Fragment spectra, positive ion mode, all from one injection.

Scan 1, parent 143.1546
[60.0448, 6]
[62.9295, 9]
[70.0129, 19]
[72.0811, 45] [C4H10N+ (loss of C4H9N)]
[79.0181, 47]
[84.9599, 29]
[85.0286, 21]
[85.0762, 12] [C4H9N2+ (loss of C4H10)]
[88.0232, 15]
[98.0601, 11]
[98.0966, 28] [C6H12N+ (loss of C2H7N)]
[99.0442, 19]
[100.1122, 91] [C6H14N+ (loss of C2H5N)]
[102.0131, 6]
[103.9557, 12]
[114.1154, 100]
[116.9721, 8]
[120.0239, 23]
[121.9665, 54]
[122.0196, 13]
[126.0552, 7]
[143.1546, 22] [C8H19N2+ (precursor)]
ID: Likely formula C8H18N2 ([M+H]+, ion C8H19N2+). Confidence 0.83. tR 261 s.

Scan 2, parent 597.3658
[59.0496, 12] [C3H7O+]
[64.9778, 5]
[89.0599, 13]
[91.8873, 6]
[91.8900, 6]
[103.0391, 6] [C4H7O3+]
[126.0919, 5] [C7H12NO+]
[180.1022, 100] [C10H14NO2+]
[181.1057, 10]
[200.9530, 5]
[305.1865, 6] [C17H25N2O3+]
[349.9377, 3]
[357.1229, 3]
[465.1667, 4]
[492.8485, 3]
ID: [M+H]+ of C33H48N4O6, probably Stercobilinogen, CCC1C(=O)NC(Cc2[nH]c(Cc3[nH]c(CC4NC(=O)C(C)C4CC)c(C)c3CCC(=O)O)c(CCC(=O)O)c2C)C1C. This ion alone may not settle the call. Confidence 0.72. tR 269 s.

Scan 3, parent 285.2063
[67.0546, 28] [C5H7+]
[69.0703, 70] [C5H9+]
[81.0701, 66] [C6H9+]
[83.0858, 27] [C6H11+]
[95.0856, 67] [C7H11+]
[97.1013, 19] [C7H13+]
[107.0857, 29] [C8H11+]
[109.1013, 60] [C8H13+]
[119.0856, 20] [C9H11+]
[133.1015, 21] [C10H13+]
[135.1172, 18] [C10H15+]
[149.0599, 23] [C9H9O2+]
[163.0754, 20]
[165.1641, 43] [C12H21+]
[167.0858, 100]
[168.0892, 38]
[189.1643, 36] [C14H21+ (loss of C2H8O4)]
[191.1071, 74]
[205.1229, 56] [C13H17O2+ (loss of C3H12O2)]
[217.1227, 35]
[245.1537, 40]
[285.2066, 36] [C16H29O4+ (precursor)]
ID: Best ion formula, uncertain: C16H29O4+. Confidence 0.53. tR 267 s.

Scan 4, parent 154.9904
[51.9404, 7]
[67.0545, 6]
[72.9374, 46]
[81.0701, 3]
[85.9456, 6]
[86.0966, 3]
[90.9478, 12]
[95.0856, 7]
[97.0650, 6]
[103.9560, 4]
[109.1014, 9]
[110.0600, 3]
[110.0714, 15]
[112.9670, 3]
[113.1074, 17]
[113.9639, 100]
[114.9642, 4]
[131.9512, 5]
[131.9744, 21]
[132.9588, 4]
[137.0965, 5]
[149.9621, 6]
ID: Probably not a sample metabolite as such: iron adduct ion, FeC4H7N2O+. Confidence 0.94. tR 271 s.

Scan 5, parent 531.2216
[59.0497, 20] [C3H7O+]
[64.9778, 17]
[83.0586, 6]
[89.0599, 31] [C4H9O2+]
[103.0756, 8] [C5H11O2+]
[123.0420, 8] [C5H8NaO2+]
[133.0864, 10] [C6H13O3+]
[159.9097, 7]
[200.9529, 9]
[212.1342, 6]
[259.1278, 15]
[309.1826, 48] [C19H26NaO2+]
[310.1863, 14]
[326.8622, 7]
[355.1883, 100] [C20H28NaO4+]
[356.1915, 16]
[427.4417, 6]
[451.4937, 7]
[531.2209, 59] [C26H36NaO10+ (precursor)]
ID: Likely formula C26H36O10 ([M+Na]+, ion C26H36NaO10+). A better scan would help confirm this. Confidence 0.83. tR 268 s.

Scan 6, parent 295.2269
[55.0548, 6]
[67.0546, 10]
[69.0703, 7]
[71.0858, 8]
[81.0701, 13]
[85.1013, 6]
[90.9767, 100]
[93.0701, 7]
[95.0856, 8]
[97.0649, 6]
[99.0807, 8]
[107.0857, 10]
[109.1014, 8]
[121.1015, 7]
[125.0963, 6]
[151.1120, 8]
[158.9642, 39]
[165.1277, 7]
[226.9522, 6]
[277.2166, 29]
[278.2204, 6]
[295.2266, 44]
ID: Likely formula C18H30O3 ([M+H]+, ion C18H31O3+). Some main peaks are unassigned, so the spectrum may be mixed. tR 265 s.

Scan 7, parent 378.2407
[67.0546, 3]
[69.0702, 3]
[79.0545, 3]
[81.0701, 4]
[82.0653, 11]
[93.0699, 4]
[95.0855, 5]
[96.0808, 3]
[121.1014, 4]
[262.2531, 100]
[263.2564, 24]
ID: Composition C18H37NO5P+; not identified further. Some main peaks are unassigned, so the spectrum may be mixed. tR 266 s.

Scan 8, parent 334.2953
[58.0656, 4] [C3H8N+]
[86.0600, 5] [C4H8NO+]
[88.0758, 6] [C4H10NO+]
[89.0599, 3]
[97.0650, 4] [C6H9O+]
[103.0196, 3]
[104.0708, 4] [C4H10NO2+]
[143.0081, 3]
[159.9614, 3]
[166.1077, 4] [C6H16NO4+]
[169.1813, 3]
[178.9386, 3]
[229.8476, 3]
[242.2480, 23] [C15H32NO+ (loss of C3H8O3)]
[243.2525, 3]
[247.9005, 3]
[286.2744, 5] [C17H36NO2+ (loss of CH4O2)]
[302.1432, 3]
[315.9467, 3]
[322.3110, 3]
[327.8260, 3]
[334.2953, 100] [C18H40NO4+ (precursor)]
ID: Best ion formula, uncertain: C18H40NO4+. Confidence 0.74. tR 263 s.

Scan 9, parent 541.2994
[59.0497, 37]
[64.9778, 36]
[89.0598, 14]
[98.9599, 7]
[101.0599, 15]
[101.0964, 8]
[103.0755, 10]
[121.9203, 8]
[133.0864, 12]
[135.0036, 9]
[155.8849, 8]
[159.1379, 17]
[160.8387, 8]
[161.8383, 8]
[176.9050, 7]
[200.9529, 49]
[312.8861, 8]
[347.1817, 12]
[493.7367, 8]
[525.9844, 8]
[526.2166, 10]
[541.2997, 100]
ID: By mass alone: 159.1379 C9H19O2+, 133.0864 C6H13O3+, 103.0755 C5H11O2+, 101.0964 C6H13O+, 101.0599 C5H9O2+, 89.0598 C4H9O2+, 59.0497 C3H7O+. tR 265 s.

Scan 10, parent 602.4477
[55.0547, 20] [C4H7+]
[57.0704, 29] [C4H9+]
[59.0496, 81] [C3H7O+]
[73.0651, 5] [C4H9O+]
[83.0856, 9] [C6H11+]
[87.0442, 9] [C4H7O2+]
[87.0805, 13] [C5H11O+]
[89.0598, 100] [C4H9O2+]
[101.0598, 7] [C5H9O2+]
[101.0962, 29] [C6H13O+]
[103.0754, 32] [C5H11O2+]
[115.1120, 6] [C7H15O+]
[117.0912, 6] [C6H13O2+]
[131.1070, 12] [C7H15O2+]
[133.0863, 18] [C6H13O3+]
[145.1226, 24] [C8H17O2+]
[159.1380, 37] [C9H19O2+]
[177.1124, 5] [C8H17O4+]
[189.1492, 5] [C10H21O3+]
[203.1645, 12] [C11H23O3+]
[335.0842, 47]
[336.0880, 5]
ID: [M+NH4]+ of C29H60O11; a weak lead is CCCCCOCCOCCOCCOCCOCCOCCOCCOCCOCCOCCOCCCC or something close to it. Class: Organooxygen compounds. Confidence 0.52. tR 271 s.

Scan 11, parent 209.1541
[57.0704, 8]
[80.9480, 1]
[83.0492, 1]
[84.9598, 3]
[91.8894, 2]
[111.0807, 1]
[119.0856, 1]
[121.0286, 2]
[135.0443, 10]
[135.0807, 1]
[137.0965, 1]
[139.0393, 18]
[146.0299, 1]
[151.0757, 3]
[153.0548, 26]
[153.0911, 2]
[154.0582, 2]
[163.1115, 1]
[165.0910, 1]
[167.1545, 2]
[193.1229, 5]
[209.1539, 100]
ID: Composition C13H21O2+; not identified further. A better scan would help confirm this. tR 271 s.

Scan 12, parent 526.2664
[85.0285, 13] [C4H5O2+]
[113.0235, 8] [C5H5O3+]
[131.0343, 3]
[141.0186, 45] [C6H5O4+]
[142.0219, 3]
[149.0601, 4]
[159.0289, 7] [C6H7O5+]
[163.0755, 6] [C10H11O2+]
[165.0912, 7] [C10H13O2+]
[191.1071, 45] [C12H15O2+]
[192.1104, 6]
[205.1227, 48] [C13H17O2+]
[206.1261, 6]
[217.1225, 9] [C14H17O2+]
[245.1538, 21] [C16H21O2+]
[246.1572, 4]
[285.1851, 3]
[287.2007, 100] [C19H27O2+]
[288.2040, 23]
[367.1388, 3]
[463.2329, 30] [C25H35O8+ (loss of CH5NO2)]
[464.2362, 10]
ID: Likely formula C26H36O10 ([M+NH4]+, ion C26H40NO10+). Class: Prenol lipids. Confidence 0.88. tR 268 s.

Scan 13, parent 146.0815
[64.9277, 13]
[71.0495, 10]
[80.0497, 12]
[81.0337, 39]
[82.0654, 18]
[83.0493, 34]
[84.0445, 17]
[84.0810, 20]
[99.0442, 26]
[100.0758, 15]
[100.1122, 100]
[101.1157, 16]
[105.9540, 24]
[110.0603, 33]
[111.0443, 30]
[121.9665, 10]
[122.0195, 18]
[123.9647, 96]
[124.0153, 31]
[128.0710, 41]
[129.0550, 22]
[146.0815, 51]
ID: Composition C6H12NO3+; not identified further. This ion alone may not settle the call. tR 262 s.

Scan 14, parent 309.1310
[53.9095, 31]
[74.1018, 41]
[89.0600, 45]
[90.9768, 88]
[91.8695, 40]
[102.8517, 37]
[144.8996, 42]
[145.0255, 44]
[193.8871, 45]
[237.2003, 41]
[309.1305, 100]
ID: Best ion formula, uncertain: C14H22NaO6+. This ion alone may not settle the call. tR 259 s.

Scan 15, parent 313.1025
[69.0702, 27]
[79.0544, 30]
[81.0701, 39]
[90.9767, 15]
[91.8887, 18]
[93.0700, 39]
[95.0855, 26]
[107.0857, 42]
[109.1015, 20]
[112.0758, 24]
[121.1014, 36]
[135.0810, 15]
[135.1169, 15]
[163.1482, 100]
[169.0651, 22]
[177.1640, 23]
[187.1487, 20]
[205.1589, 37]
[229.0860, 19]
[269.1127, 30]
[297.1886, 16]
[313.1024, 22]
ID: Losses from the precursor: CO2 to 269.1127. By mass alone: 135.0810 C9H11O+, 121.1014 C9H13+, 112.0758 C6H10NO+, 109.1015 C8H13+, 107.0857 C8H11+, 95.0855 C7H11+, 93.0700 C7H9+, 81.0701 C6H9+, 79.0544 C6H7+, 69.0702 C5H9+. tR 272 s.

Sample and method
Organism: Homo sapiens
MS platform: Q Exactive
Study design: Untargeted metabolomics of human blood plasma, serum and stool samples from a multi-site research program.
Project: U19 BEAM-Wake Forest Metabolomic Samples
